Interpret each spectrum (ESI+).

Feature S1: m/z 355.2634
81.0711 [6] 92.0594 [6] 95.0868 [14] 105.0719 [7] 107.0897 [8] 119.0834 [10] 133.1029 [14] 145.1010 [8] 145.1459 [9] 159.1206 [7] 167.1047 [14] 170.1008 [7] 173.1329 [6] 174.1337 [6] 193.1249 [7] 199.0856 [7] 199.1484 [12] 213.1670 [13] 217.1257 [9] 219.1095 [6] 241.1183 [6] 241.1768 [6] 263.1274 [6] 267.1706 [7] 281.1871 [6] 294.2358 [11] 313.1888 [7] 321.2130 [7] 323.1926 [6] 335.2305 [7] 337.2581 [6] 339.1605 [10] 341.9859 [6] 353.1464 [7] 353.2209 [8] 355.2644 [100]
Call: Tentative composition C24H35O2+. RT 4.5 min.

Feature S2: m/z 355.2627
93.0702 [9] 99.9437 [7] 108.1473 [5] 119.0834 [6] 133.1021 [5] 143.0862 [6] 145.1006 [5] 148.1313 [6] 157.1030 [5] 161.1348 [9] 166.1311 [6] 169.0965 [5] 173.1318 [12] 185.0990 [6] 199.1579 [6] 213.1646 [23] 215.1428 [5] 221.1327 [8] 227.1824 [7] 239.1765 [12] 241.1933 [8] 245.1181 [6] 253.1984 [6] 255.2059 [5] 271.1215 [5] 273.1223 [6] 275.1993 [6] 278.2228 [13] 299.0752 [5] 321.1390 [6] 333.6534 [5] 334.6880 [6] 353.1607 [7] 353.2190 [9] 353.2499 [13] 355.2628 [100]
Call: Tentative composition C24H35O2+. RT 4.6 min.

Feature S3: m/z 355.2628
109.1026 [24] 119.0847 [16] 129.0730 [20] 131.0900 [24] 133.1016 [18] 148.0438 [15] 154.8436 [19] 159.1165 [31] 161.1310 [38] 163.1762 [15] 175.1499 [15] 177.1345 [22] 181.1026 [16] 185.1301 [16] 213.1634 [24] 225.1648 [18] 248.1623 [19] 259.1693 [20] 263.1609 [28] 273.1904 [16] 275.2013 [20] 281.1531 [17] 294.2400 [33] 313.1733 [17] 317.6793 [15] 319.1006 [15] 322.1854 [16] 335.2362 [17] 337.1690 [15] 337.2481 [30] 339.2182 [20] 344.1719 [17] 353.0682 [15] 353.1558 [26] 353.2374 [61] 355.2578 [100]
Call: Low-mass fragments fit 133.1016 C10H13+, 109.1026 C8H13+. RT 4.6 min.

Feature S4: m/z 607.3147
86.0983 [8] 122.0628 [5] 136.0774 [6] 162.1034 [6][C9H12N3+] 164.0699 [5][C9H10NO2+] 180.1029 [100][C10H14NO2+] 181.1054 [10] 184.9306 [5] 203.1557 [4][C13H19N2+] 215.1352 [4] 241.1306 [5] 289.1492 [4][C11H21N4O5+] 301.1580 [10][C22H21O+] 302.1541 [7][C21H20NO+] 303.1708 [67] 313.1111 [4] 316.1369 [4][C14H22NO7+] 404.6906 [4] 415.1045 [5] 417.2669 [5] 467.2336 [5][C30H31N2O3+] 482.1812 [4] 482.2259 [17][C26H32N3O6+] 484.2420 [7][C26H34N3O6+] 509.2949 [5] 549.8184 [4] 551.7899 [5] 576.1072 [5] 587.3307 [5] 595.5574 [4] 601.3273 [5] 604.3737 [6] 604.6890 [6] 605.0205 [10] 605.3260 [13] 607.3185 [31][precursor]
Call: C33H43N4O7+; most likely C33H42N4O7 as [M+H]+. No structure assigned. A better scan would help confirm this. RT 4.6 min.

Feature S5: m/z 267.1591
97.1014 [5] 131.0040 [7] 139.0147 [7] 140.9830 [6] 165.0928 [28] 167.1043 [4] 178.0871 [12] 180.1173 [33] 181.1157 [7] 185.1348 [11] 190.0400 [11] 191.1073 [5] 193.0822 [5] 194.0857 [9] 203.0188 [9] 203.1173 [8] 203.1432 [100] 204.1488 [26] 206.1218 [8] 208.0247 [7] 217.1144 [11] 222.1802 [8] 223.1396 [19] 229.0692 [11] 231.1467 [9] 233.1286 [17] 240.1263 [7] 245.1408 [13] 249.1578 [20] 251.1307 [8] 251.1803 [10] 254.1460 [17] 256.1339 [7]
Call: Tentative composition C15H23O4+. Some main peaks are unassigned, so the spectrum may be mixed. RT 4.7 min.

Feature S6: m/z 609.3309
84.0464 [6] 91.0630 [5] 120.0858 [6] 121.0855 [5][C5H13O3+] 124.0754 [7][C7H10NO+] 136.0775 [4] 180.1030 [100][C10H14NO2+] 181.1057 [27] 182.0810 [11][C9H12NO3+] 187.0698 [4][C7H11N2O4+] 187.1117 [5][C13H15O+] 211.1437 [6][C11H19N2O2+] 214.0784 [5] 225.1647 [4][C17H21+] 230.1212 [4] 287.1532 [5] 301.1572 [16] 303.0933 [4] 303.1682 [88] 304.1737 [17] 305.1803 [6][C12H25N4O5+] 348.1747 [4][C14H26N3O7+] 383.2145 [4] 482.2214 [12] 484.2394 [13][C26H34N3O6+] 486.2585 [7] 497.2788 [4] 533.2021 [4] 547.2301 [5] 548.1786 [4] 606.0209 [5] 606.2751 [7] 606.3062 [5] 606.3536 [8] 607.3136 [32] 609.3256 [31][precursor]
Call: Tentative composition C33H45N4O7+. RT 4.7 min.
Possible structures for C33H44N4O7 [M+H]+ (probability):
CCC1=C(C)C(Cc2[nH]c(Cc3[nH]c(CC4NC(=O)C(C)=C4CCO)c(C)c3CCC(=O)O)c(CCC(=O)O)c2C)NC1=O: 0.19
not listed: 0.81

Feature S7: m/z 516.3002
97.1036 [13] 124.0443 [16] 126.0215 [28][C2H8NO3S+] 129.1018 [15] 131.0876 [16][C7H15S+] 133.1016 [19][C10H13+] 138.1287 [20][C9H16N+] 159.1178 [13][C12H15+] 170.1120 [15] 183.1144 [13] 187.1184 [19] 187.1428 [13] 200.1422 [13][C14H18N+] 209.1316 [14][C16H17+] 211.1494 [13] 213.1599 [13] 215.0782 [12] 237.1470 [13][C14H21O3+] 241.1945 [18][C18H25+] 294.1800 [13] 295.2403 [13] 327.2160 [17][C18H31O5+] 337.2549 [33] 338.2605 [32] 346.1696 [14][C16H28NO5S+] 442.4318 [15] 443.2445 [13][C23H39O6S+ (C3H7NO lost)] 452.2720 [13][C21H42NO7S+ (C5H4 lost)] 455.1259 [14] 462.2698 [100][C26H40NO4S+ (3 H2O lost)] 463.2731 [28] 480.2773 [58][C26H42NO5S+ (2 H2O lost)] 481.2755 [28] 506.7588 [14] 513.2621 [27] 516.3018 [17][precursor]
Call: Likely Taurocholic acid, CC(CCC(=O)NCCS(=O)(=O)O)C1CCC2C3C(O)CC4CC(O)CCC4(C)C3CC(O)C12C or a close isomer (C26H45NO7S, [M+H]+). RT 4.7 min.
Possible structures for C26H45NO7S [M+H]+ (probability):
Taurocholic acid, CC(CCC(=O)NCCS(=O)(=O)O)C1CCC2C3C(O)CC4CC(O)CCC4(C)C3CC(O)C12C: 0.17
CC(CCC(=O)NCCS(=O)(=O)O)C1CCC2C3(O)CCC4CC(O)CCC4(C)C3CC(O)C12C: 0.14
taurohyocholic acid, CC(CCC(=O)NCCS(=O)(=O)O)C1CCC2C3C(O)C(O)C4CC(O)CCC4(C)C3CCC12C: 0.11
CC(CCC(=O)NCCS(=O)(=O)O)C1CCC2C3C(O)CC4CC(O)CCC4(C)C3C(O)CC12C: 0.03
not listed: 0.55

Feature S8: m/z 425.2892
101.0606 [10][C5H9O2+] 133.0807 [9] 169.1115 [17] 180.1116 [9] 191.1036 [10] 197.1383 [9] 201.1522 [9] 213.1684 [12] 215.1428 [13][C15H19O+] 233.1265 [9] 233.1503 [10] 236.0986 [16] 241.1496 [9] 246.1431 [9] 277.1458 [16] 286.1721 [9] 329.2089 [10][C21H29O3+ (C3H12O3 lost)] 341.2501 [12][C23H33O2+ (CH8O4 lost)] 351.2331 [25] 353.2447 [47][C24H33O2+ (H8O4 lost)] 354.2549 [20] 355.2599 [14] 369.2391 [13] 371.2592 [100][C24H35O3+ (3 H2O lost)] 373.2751 [17] 374.2743 [9] 382.0822 [9] 386.1577 [13] 387.2538 [16] 389.2719 [54][C24H37O4+ (2 H2O lost)] 404.7400 [9] 405.2446 [12] 423.1566 [15] 423.2222 [14] 423.2462 [12] 423.2891 [11]
Call: Tentative composition C24H41O6+. Class: Steroids and steroid derivatives. RT 4.7 min.

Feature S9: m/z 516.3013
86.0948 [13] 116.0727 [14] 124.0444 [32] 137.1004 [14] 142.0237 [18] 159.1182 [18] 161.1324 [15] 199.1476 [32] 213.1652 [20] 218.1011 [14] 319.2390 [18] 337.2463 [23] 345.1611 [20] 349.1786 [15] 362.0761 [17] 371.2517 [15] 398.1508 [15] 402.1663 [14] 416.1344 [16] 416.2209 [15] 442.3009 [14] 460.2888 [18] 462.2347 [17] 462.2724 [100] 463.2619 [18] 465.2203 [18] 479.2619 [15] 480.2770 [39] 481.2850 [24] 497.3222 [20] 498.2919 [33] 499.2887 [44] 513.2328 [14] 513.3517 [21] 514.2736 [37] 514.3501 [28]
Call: Tentative composition C26H46NO7S+. RT 4.7 min.

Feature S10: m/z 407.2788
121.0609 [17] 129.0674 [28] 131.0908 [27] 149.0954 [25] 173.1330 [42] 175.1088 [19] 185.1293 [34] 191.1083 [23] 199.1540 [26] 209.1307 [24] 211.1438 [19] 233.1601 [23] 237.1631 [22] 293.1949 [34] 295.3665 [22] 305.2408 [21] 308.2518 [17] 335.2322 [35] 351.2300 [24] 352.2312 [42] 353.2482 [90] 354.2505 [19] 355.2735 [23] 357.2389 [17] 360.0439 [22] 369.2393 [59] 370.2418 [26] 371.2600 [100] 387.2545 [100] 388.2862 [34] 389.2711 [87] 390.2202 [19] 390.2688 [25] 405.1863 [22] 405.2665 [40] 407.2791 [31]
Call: The ion is C24H39O5+. RT 4.8 min.

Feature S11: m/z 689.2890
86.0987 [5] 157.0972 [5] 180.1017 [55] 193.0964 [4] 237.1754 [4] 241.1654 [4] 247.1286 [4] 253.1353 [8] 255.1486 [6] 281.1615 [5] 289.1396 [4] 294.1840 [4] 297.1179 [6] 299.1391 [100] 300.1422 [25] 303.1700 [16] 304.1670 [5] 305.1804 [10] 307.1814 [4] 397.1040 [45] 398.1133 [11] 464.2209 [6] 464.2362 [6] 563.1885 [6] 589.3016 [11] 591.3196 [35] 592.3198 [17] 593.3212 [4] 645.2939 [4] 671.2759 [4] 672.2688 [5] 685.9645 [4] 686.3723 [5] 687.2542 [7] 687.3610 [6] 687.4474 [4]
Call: Unknown. RT 4.8 min.

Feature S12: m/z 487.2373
157.1013 [4][C12H13+] 353.2472 [25][C21H37O2S+] 354.2519 [5] 371.2588 [100][C21H39O3S+] 372.2608 [16] 389.2703 [17][C24H37O4+ (H2O4S lost)] 390.2753 [5]
Call: C24H39O8S+; most likely C24H38O8S as [M+H]+. No structure assigned. Class: Steroids and steroid derivatives. RT 4.8 min.
Possible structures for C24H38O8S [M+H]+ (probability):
CC(CCC(=O)O)C1CCC2C3C(OS(=O)(=O)O)CC4CC(=O)CCC4(C)C3CC(O)C12C: 0.32
CC(CCC(=O)O)C1CCC2C3C(O)CC4CC(=O)CCC4(C)C3CC(OS(=O)(=O)O)C12C (in silico): 0.04
CC(CCC(=O)O)C1CCC2C3C(O)C=C4CC(OS(=O)(=O)O)CCC4(C)C3CC(O)C12C (in silico): 0.03
not listed: 0.61

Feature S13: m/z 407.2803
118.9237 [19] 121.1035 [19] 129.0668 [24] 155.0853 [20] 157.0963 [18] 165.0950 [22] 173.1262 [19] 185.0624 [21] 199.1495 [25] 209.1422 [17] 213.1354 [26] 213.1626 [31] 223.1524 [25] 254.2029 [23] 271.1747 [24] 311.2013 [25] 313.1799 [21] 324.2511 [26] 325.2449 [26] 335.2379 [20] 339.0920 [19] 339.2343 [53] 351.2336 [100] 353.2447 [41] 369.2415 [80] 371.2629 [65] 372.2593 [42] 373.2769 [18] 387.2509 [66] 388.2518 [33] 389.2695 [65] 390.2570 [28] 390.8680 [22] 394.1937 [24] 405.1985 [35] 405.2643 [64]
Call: Tentative composition C24H39O5+. RT 4.8 min.

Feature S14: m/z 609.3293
124.0742 [7] 164.0690 [6] 180.1021 [100][C10H14NO2+] 181.1055 [13] 287.1397 [4] 303.1709 [97] 304.1737 [15] 305.1866 [8] 482.2318 [13] 484.2498 [18][C31H34NO4+] 607.3152 [11] 609.3277 [47][precursor]
Call: C33H45N4O7+; most likely C33H44N4O7 as [M+H]+. No structure assigned. RT 4.8 min.
Possible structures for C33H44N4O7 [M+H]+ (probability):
CCC1=C(C)C(Cc2[nH]c(Cc3[nH]c(CC4NC(=O)C(C)=C4CCO)c(C)c3CCC(=O)O)c(CCC(=O)O)c2C)NC1=O: 0.30
CC=C1C(=O)NC(Cc2[nH]c(Cc3[nH]c(=CC4NC(=O)C(C)C4CC)c(=CO)c3CCC(=O)O)c(CCC(=O)O)c2C)C1C: 0.04
CCC1C(=O)NC(Cc2[nH]c(Cc3[nH]c(C=C4NC(=O)C(C)C4CC)c(C)c3CCC(=O)O)c(CCC(=O)O)c2C)C1=CO: 0.04
not listed: 0.62

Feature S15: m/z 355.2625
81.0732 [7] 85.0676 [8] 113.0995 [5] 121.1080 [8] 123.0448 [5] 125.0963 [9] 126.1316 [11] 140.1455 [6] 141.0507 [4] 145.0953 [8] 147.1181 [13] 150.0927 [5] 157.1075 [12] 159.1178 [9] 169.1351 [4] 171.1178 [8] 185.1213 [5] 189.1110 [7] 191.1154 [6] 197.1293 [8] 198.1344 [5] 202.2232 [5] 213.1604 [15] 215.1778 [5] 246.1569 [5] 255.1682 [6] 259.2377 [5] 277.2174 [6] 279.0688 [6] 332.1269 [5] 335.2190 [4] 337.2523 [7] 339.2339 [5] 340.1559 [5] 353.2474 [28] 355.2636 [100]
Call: Tentative composition C24H35O2+. RT 4.8 min.

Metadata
Organism: Mus musculus
Instrument: maXis
Study design: Mouse liver samples from models of steatohepatitis progressing to hepatocellular carcinoma (MUP-uPA diet model and STAM model) with different immune-deficient genotypes. Metabolomics compares genotypes against wild type.
Preparation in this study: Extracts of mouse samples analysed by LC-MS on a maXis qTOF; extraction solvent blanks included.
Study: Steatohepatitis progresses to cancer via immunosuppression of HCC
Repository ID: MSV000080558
